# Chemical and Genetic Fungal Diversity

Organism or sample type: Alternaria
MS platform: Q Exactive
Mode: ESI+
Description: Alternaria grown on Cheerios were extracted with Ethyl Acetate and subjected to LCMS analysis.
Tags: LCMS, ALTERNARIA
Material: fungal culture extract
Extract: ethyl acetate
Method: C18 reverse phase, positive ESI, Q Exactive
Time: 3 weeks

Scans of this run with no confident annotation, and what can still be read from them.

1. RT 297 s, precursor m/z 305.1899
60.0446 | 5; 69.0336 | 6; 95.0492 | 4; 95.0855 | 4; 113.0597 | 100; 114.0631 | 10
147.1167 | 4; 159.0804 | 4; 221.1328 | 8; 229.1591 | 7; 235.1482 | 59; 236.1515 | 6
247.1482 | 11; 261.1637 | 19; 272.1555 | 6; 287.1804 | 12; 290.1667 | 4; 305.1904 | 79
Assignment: Neutral losses: H2O to 287.1804. Best ion formula, uncertain: C22H25O+. Estimated probability 0.68.

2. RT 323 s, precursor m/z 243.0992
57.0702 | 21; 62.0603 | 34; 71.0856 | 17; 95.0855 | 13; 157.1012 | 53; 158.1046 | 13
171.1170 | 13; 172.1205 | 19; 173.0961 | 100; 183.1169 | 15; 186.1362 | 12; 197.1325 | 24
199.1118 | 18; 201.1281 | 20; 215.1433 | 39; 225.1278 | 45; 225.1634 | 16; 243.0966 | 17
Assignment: Best ion formula, uncertain: C13H16NaO3+.

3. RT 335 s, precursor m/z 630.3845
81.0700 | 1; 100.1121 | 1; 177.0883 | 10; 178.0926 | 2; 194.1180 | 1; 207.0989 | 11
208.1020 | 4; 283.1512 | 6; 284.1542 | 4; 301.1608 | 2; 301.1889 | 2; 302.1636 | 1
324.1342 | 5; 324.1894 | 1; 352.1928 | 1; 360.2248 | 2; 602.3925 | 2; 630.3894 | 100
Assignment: Small ions: 100.1121 C6H14N+, 81.0700 C6H9+.

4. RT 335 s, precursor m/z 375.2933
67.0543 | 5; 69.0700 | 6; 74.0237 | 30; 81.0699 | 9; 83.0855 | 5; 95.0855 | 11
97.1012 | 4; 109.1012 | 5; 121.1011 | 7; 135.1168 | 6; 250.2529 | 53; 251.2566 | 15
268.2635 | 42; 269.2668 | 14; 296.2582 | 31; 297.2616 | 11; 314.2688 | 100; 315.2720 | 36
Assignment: Best ion formula, uncertain: C20H40NO5+. The selected precursor is its M+1 isotope peak. Estimated probability 0.71.

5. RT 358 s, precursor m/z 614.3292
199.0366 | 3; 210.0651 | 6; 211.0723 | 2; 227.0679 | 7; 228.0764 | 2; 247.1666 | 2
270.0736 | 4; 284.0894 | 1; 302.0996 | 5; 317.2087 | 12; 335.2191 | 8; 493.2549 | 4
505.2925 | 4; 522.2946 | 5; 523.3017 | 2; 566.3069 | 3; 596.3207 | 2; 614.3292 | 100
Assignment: Formula candidates: C32H49NNaO9+ (score 0.48, explains 100%).

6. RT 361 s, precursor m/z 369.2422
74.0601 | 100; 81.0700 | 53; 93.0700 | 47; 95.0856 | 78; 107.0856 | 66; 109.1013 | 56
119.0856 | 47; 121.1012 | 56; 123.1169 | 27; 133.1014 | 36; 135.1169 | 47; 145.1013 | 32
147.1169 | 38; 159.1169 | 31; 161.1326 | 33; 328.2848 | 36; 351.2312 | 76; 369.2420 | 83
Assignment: Neutral losses: H2O to 351.2312. Best ion formula, uncertain: C24H33O3+. Estimated probability 0.88.

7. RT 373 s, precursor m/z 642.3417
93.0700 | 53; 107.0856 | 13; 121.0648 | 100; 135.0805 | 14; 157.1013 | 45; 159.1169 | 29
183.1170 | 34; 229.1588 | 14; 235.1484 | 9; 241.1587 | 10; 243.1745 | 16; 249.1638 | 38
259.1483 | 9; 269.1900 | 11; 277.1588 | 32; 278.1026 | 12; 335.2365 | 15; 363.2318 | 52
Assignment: Small ions: 159.1169 C12H15+, 157.1013 C12H13+, 135.0805 C9H11O+, 121.0648 C8H9O+, 93.0700 C7H9+. Formula candidates: C39H48NO7+ (score 0.37, explains 97%); C32H53NO10P+ (score 0.14, explains 97%).

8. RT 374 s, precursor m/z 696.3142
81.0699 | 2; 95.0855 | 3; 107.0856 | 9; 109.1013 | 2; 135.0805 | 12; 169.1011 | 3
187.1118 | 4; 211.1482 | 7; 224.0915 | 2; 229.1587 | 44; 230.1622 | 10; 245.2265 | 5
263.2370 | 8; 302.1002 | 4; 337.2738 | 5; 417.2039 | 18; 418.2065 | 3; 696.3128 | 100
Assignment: Small ions: 169.1011 C13H13+, 135.0805 C9H11O+, 107.0856 C8H11+, 95.0855 C7H11+, 81.0699 C6H9+. Formula candidates: C39H47NNaO9+ (score 0.08, explains 94%).

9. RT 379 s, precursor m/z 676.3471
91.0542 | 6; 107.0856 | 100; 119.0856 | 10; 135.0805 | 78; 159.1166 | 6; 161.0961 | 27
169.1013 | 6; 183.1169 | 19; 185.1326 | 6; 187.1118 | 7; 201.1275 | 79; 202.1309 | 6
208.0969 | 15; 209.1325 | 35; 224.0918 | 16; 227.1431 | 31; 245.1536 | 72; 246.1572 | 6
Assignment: Small ions: 169.1013 C13H13+, 159.1166 C12H15+, 135.0805 C9H11O+, 119.0856 C9H11+, 107.0856 C8H11+. Formula candidates: C39H50NO9+ (score 0.19, explains 94%).

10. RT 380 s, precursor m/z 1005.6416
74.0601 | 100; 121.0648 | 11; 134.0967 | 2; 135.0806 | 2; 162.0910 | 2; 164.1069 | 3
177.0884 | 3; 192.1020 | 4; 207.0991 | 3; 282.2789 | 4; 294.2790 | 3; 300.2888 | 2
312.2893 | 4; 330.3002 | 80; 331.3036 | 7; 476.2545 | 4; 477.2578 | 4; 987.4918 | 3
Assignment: Small ions: 121.0648 C8H9O+, 74.0601 C3H8NO+.

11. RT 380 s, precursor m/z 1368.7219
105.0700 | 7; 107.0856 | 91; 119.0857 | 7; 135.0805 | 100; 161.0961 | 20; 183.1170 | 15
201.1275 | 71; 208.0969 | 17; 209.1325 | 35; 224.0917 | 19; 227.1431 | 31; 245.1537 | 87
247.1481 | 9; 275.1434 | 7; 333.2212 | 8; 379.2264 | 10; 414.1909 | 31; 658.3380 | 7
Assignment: Small ions: 135.0805 C9H11O+, 119.0857 C9H11+, 107.0856 C8H11+, 105.0700 C8H9+.

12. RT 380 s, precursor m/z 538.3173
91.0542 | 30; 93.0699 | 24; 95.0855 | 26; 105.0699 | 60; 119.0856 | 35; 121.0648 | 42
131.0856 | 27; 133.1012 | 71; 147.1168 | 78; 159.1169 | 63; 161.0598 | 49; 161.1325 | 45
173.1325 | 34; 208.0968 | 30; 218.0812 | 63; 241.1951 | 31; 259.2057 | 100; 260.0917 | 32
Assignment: Best ion formula, uncertain: C32H44NO6+. This ion alone may not settle the call. Estimated probability 0.71.

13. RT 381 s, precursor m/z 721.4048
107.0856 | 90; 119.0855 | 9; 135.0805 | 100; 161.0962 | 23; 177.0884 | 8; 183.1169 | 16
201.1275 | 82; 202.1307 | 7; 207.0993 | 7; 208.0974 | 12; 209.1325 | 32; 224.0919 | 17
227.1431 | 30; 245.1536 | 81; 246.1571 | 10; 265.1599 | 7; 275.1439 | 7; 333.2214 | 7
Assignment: Small ions: 135.0805 C9H11O+, 119.0855 C9H11+, 107.0856 C8H11+.

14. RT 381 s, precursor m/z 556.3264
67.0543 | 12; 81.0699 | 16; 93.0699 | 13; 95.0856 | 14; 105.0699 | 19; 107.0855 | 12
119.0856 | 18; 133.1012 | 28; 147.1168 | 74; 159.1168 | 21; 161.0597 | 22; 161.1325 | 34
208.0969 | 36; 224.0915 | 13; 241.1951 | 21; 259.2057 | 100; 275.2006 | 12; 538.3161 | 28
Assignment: Neutral losses: H2O to 538.3161. Best ion formula, uncertain: C32H46NO7+. Estimated probability 0.80.

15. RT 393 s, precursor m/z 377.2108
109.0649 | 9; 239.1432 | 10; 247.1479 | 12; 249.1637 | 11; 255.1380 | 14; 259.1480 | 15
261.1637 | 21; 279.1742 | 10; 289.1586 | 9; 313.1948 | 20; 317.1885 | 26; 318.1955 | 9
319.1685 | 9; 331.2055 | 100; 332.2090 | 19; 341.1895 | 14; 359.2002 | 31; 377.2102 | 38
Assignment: Neutral losses: H2O to 359.2002, 2 H2O to 341.1895, CH2O2 to 331.2055, CH2O2 + H2O to 313.1948. Ion C25H29O3+, likely [M+H]+ of C25H28O3; structure open. Estimated probability 0.81.

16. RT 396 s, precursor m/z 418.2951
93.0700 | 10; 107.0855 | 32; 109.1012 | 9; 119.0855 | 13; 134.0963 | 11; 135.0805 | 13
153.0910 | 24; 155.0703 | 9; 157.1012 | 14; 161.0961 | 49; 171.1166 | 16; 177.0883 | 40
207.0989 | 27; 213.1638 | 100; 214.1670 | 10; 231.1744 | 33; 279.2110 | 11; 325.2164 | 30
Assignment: Best ion formula, uncertain: C25H40NO4+. Estimated probability 0.86.
Possible structures for C25H36O4 [M+NH4]+ (probability): 0.25 Ophiobolin A, CC(C)=CC1CC(C)C2(CCC3(C)CC4C(C(=O)CC4(C)O)C(C=O)=CCC32)O1; 0.75 other

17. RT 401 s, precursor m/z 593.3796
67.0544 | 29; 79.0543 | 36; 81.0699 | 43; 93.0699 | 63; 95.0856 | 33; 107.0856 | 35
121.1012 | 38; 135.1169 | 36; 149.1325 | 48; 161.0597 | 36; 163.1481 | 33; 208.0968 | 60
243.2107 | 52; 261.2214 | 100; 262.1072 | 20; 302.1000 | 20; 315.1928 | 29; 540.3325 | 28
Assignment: Best ion formula, uncertain: C32H53N2O8+. Estimated probability 0.59.

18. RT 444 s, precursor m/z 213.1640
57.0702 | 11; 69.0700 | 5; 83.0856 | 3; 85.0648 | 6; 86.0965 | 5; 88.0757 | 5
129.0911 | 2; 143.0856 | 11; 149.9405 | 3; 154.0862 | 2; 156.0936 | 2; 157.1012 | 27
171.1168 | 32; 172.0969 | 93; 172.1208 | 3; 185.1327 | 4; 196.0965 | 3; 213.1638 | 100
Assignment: Neutral losses: C3H6 to 171.1168, C4H8 to 157.1012. Ion formula C16H21+; adduct and structure open.

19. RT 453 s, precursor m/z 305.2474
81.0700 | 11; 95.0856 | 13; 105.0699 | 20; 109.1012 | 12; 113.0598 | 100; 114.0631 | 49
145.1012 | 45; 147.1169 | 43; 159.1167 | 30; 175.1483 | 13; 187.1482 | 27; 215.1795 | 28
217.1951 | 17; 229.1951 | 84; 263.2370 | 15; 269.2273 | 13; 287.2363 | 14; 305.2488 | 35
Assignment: Neutral losses: H2O to 287.2363, 2 H2O to 269.2273, C2H2O to 263.2370. Ion C20H33O2+, likely [M+H]+ of C20H32O2; structure open. Estimated probability 0.85.

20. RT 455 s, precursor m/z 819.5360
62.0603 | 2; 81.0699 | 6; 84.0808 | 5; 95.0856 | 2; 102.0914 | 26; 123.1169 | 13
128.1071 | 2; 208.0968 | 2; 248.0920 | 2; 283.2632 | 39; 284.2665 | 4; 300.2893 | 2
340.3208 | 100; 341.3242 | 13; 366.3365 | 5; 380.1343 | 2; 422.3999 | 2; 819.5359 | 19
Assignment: Best ion formula, uncertain: C45H75N2O11+. Estimated probability 0.51.
Possible structures for C45H71NO11 [M+NH4]+ (probability): 0.24 C=CCC1C=C(C)CC(C)CC(OC)C2OC(O)(C(=O)C(=O)N3CCCCC3C(=O)OC(C(C)=CC3CCC(C)C(OC)C3)C(C)C(O)CC1=O)C(C)CC2OC; 0.76 other

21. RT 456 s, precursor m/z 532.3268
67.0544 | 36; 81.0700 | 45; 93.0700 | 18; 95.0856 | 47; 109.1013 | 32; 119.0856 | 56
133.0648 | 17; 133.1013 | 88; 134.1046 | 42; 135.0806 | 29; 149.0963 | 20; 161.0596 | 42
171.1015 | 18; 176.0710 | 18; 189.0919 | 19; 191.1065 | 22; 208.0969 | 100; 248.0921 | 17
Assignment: Best ion formula, uncertain: C30H46NO7+. Estimated probability 0.57.

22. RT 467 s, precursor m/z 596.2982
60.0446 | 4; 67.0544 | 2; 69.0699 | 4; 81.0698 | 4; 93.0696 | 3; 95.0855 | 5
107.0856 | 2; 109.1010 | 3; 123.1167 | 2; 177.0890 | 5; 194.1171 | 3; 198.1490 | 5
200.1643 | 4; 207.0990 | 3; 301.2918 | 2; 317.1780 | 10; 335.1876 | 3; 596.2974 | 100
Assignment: Best ion formula, uncertain: C35H43NNaO6+. This ion alone may not settle the call. Estimated probability 0.59.

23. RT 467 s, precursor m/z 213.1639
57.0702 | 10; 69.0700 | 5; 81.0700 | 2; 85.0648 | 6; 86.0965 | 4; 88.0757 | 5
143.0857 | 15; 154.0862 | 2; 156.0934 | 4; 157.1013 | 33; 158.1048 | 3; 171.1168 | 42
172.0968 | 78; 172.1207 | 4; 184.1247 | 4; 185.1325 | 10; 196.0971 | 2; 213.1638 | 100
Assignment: Neutral losses: C2H4 to 185.1325, C3H6 to 171.1168, C4H8 to 157.1013. Ion formula C16H21+; adduct and structure open. Estimated probability 0.94.

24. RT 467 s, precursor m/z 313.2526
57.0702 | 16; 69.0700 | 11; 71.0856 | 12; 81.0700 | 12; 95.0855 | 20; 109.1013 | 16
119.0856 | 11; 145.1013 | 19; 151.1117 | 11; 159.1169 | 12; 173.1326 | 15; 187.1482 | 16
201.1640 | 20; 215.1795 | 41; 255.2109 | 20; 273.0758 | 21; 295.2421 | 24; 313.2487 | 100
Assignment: Neutral losses: H2O to 295.2421. Small ions: 173.1326 C13H17+, 145.1013 C11H13+, 109.1013 C8H13+, 95.0855 C7H11+, 57.0702 C4H9+.

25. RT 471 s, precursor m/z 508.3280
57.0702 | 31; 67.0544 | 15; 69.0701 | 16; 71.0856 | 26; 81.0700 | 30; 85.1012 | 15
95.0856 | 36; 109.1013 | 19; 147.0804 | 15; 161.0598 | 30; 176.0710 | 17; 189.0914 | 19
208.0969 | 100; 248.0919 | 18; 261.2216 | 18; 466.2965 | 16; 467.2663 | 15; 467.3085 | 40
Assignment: Small ions: 109.1013 C8H13+, 95.0856 C7H11+, 81.0700 C6H9+, 71.0856 C5H11+, 57.0702 C4H9+.
